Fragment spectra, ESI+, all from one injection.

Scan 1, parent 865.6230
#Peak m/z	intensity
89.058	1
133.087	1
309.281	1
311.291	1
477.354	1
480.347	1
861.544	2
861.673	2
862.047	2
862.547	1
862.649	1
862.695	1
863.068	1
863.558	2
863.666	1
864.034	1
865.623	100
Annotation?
Best ion formula, uncertain: C44H90NaO14+. This ion alone may not settle the call. Retention 490 s.

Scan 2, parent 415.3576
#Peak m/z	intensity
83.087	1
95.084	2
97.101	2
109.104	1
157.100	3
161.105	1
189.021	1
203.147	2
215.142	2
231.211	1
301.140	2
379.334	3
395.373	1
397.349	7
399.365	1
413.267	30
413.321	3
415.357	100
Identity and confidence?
Best ion formula, uncertain: C28H47O2+. This scan alone may not settle the call. Retention 490 s.

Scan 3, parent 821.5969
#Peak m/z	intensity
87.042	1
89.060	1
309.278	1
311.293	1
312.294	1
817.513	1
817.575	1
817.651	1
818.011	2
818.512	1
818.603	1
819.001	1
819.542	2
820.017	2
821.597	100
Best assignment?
Best ion formula, uncertain: C42H86NaO13+. This ion alone may not settle the call. Retention 491 s.
